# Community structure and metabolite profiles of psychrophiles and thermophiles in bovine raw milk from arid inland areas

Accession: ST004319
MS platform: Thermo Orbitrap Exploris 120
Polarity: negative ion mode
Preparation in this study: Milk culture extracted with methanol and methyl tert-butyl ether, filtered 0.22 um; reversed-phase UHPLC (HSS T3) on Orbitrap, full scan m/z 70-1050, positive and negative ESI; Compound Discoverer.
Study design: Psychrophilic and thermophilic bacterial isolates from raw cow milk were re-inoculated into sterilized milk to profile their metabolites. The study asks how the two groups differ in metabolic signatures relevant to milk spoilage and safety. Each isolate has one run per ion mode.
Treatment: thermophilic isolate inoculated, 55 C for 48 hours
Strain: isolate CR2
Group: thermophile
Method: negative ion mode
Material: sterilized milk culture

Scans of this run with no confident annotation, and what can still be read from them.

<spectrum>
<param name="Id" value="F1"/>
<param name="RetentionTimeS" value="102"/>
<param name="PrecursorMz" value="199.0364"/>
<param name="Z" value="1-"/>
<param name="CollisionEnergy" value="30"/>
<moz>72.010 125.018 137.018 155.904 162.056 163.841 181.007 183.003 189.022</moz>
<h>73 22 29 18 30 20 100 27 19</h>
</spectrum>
Ion C9H9ClNO2-, likely [M-H]- of C9H10ClNO2; structure open. What was isolated is the M+1 isotope of that ion.

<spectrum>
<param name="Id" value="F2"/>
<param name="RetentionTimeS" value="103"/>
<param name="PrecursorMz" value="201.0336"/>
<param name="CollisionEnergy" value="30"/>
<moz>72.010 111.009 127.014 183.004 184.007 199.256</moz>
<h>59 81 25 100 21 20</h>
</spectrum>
Formula: undetermined. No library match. The spectrum may be mixed.

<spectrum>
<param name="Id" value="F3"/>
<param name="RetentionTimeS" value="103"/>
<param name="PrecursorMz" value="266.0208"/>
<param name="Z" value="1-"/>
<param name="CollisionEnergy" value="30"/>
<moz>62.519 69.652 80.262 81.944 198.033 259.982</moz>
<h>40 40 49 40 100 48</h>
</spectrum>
Ion formula probably C10H10ClNNaO4-. Another ion of the same compound would help confirm this. Some main peaks are unassigned, so the spectrum may be mixed.

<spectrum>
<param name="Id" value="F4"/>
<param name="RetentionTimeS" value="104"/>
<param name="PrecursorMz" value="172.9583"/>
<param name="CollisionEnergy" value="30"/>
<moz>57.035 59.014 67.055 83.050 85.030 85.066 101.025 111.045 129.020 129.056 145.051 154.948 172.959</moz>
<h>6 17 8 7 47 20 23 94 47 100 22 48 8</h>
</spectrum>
Mass differences fit H2O to 154.948. Formula: undetermined. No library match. The spectrum may be mixed.

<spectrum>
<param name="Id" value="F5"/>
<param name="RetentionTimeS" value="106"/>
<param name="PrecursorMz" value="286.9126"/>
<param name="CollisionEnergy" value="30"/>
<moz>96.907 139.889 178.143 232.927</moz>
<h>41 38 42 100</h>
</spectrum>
Likely inorganic or metal-containing ion.

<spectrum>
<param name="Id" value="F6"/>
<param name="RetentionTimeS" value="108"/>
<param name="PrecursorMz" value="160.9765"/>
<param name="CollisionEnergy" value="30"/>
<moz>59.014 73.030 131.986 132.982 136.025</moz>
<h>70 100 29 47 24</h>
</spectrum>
Mass differences fit CO to 132.982. Formula: undetermined. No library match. The spectrum may be mixed.

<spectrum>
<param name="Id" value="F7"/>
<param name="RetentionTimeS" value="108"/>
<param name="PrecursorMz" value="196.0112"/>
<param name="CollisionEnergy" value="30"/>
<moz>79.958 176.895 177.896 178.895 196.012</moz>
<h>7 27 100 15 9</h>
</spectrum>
Likely inorganic or metal-containing ion. The spectrum may be mixed.

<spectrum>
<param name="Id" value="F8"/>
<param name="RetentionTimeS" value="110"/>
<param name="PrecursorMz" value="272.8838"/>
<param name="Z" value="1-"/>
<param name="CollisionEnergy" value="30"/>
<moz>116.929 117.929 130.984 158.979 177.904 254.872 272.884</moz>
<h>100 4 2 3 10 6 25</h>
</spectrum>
Likely inorganic or metal-containing ion.

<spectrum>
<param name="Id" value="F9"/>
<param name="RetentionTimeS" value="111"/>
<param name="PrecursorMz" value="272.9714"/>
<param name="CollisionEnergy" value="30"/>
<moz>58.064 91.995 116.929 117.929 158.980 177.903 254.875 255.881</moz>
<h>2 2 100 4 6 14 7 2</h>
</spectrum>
Likely inorganic or metal-containing ion. The spectrum may be mixed.

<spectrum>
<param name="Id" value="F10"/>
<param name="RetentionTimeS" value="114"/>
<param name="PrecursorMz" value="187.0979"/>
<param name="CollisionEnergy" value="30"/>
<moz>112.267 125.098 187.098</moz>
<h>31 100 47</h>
<assignment>"" "C8H13O- (loss of CH2O3)" "C9H15O4- precursor"</assignment>
</spectrum>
Ion C9H15O4-, likely [M-H]- of C9H16O4; structure open. A better scan would help confirm this. The spectrum may be mixed.
Candidates for C9H16O4 [M-H]-, with the chance of each: Azelaic acid, O=C(O)CCCCCCCC(=O)O: 37%; something else: 63%

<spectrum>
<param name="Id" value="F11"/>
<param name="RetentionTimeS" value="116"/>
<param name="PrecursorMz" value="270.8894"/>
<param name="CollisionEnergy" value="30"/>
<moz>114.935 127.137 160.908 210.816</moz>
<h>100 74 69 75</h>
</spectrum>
Likely inorganic or metal-containing ion.

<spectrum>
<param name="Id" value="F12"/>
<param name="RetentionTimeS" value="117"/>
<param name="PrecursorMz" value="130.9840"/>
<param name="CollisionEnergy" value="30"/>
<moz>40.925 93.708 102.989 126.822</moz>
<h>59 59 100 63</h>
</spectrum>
Likely magnesium adduct ion: MgC2H3O5-. A better scan would help confirm this. The spectrum may be mixed.

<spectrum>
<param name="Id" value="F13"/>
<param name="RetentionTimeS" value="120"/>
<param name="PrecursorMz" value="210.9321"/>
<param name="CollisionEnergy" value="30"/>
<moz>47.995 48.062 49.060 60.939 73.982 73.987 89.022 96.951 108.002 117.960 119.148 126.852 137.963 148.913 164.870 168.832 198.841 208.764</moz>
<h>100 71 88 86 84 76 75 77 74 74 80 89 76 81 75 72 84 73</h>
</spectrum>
Likely inorganic or metal-containing ion.

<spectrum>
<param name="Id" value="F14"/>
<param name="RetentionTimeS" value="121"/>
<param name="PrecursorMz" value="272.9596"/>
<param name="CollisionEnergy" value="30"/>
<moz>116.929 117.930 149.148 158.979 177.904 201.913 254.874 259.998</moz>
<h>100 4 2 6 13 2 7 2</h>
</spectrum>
Likely inorganic or metal-containing ion. The spectrum may be mixed.

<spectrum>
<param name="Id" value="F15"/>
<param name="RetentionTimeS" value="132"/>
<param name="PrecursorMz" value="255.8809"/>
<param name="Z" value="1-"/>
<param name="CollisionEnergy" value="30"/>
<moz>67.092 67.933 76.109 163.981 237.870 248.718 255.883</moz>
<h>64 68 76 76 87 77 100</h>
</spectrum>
Likely inorganic or metal-containing ion. The spectrum may be mixed.
